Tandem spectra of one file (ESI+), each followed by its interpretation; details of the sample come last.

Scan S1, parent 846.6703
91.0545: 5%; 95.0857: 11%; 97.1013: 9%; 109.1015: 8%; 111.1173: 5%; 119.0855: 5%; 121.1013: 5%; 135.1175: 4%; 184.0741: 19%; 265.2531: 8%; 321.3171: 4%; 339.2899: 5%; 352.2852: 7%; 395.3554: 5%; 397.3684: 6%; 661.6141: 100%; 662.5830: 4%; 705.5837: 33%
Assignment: Low-mass fragments fit 121.1013 C9H13+, 119.0855 C9H11+, 111.1173 C8H15+, 109.1015 C8H13+, 97.1013 C7H13+, 95.0857 C7H11+, 91.0545 C7H7+. Observed at 1340 s.

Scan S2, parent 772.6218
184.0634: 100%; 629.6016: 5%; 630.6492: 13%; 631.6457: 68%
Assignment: Tentative composition C44H87NO7P+. Observed at 1339 s.

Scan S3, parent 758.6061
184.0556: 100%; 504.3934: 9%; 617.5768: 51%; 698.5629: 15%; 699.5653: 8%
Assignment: Tentative composition C43H85NO7P+. A better scan would help confirm this. Much of the strong signal is not assigned to this ion. Observed at 1322 s.

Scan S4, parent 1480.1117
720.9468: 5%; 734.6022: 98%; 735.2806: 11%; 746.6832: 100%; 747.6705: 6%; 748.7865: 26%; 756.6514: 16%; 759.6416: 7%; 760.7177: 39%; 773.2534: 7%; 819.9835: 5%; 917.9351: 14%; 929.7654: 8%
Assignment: Tentative composition C84H157N2O14P2+. Another ion of the same compound would help confirm this. Much of the strong signal is not assigned to this ion. Observed at 1323 s.

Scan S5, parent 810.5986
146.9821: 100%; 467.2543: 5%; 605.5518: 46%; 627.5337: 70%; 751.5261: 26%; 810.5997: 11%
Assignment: Tentative composition C44H86NNaO8P+. A better scan would help confirm this. Observed at 1338 s.
Assigned peaks: m/z 810.5997 C44H86NNaO8P+ (precursor) | m/z 751.5261 C41H77NaO8P+ (C3H9N lost) | m/z 605.5518 C39H73O4+ | m/z 467.2543 C23H41NaO6P+ | m/z 146.9821 C2H5NaO4P+

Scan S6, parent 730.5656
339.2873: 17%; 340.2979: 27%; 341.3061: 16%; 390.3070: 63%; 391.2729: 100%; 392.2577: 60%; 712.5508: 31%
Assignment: Tentative composition C41H79NO7P+. What was isolated is the M+2 isotope of that ion. Observed at 1319 s.

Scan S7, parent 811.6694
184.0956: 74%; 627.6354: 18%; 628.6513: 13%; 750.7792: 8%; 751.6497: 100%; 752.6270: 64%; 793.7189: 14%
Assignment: Tentative composition C47H92N2O6P+. A better scan would help confirm this. Observed at 1348 s.

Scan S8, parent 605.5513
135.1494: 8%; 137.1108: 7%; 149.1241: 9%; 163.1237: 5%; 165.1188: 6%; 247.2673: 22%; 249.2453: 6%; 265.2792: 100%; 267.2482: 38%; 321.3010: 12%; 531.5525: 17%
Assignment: Tentative composition C39H73O4+. A better scan would help confirm this. Much of the strong signal is not assigned to this ion. Observed at 1349 s.

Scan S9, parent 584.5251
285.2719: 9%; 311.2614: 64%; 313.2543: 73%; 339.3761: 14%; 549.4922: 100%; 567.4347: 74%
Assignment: Tentative composition C35H70NO5+. Observed at 1338 s.

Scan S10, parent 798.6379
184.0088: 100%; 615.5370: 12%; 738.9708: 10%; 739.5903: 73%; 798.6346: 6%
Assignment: Tentative composition C46H89NO7P+. A better scan would help confirm this. Observed at 1346 s.

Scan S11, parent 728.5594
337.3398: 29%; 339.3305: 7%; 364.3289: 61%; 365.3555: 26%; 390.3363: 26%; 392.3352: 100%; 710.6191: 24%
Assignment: Tentative composition C41H79NO7P+. A better scan would help confirm this. Observed at 1335 s.

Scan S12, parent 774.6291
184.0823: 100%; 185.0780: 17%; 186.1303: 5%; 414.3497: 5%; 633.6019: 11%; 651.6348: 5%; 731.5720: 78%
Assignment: Tentative composition C44H87NO7P+. What was isolated is the M+2 isotope of that ion. Observed at 1318 s.

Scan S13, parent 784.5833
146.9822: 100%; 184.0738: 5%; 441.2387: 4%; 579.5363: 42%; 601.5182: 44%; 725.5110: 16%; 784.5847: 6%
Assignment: Tentative composition C42H84NNaO8P+. Observed at 1327 s.
Assigned peaks: m/z 784.5847 C42H84NNaO8P+ (precursor) | m/z 725.5110 C39H75NaO8P+ (C3H9N lost) | m/z 579.5363 C37H71O4+ | m/z 441.2387 C21H39NaO6P+ | m/z 146.9822 C2H5NaO4P+

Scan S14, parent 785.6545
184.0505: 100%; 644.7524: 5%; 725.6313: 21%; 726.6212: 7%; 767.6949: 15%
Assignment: Ion C45H90N2O6P+, likely [M+H]+ of C45H89N2O6P; structure open. A better scan would help confirm this. Observed at 1345 s.
Assigned peaks: m/z 725.6313 C43H86N2O4P+ (C2H4O2 lost)

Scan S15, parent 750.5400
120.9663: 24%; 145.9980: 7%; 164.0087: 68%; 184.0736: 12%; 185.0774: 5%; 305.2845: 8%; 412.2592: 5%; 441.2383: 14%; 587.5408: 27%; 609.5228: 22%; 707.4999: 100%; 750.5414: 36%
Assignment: Tentative composition C41H78NNaO7P+. Another ion of the same compound would help confirm this. Observed at 1324 s.
Assigned peaks: m/z 750.5414 C41H78NNaO7P+ (precursor) | m/z 707.4999 C39H73NaO7P+ (C2H5N lost) | m/z 609.5228 C39H70NaO3+ (C2H8NO4P lost) | m/z 441.2383 C21H39NaO6P+ | m/z 412.2592 C20H40NNaO4P+ | m/z 305.2845 C21H37O+ | m/z 164.0087 C2H8NNaO4P+ | m/z 145.9980 C2H6NNaO3P+

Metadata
Sample origin: Homo sapiens
Mass spectrometer: LTQ Orbitrap Velos
Treatment: viral protein NSP4 plasmid
Material: cells
Time: 48 h
Strain: HEK293T
Dataset: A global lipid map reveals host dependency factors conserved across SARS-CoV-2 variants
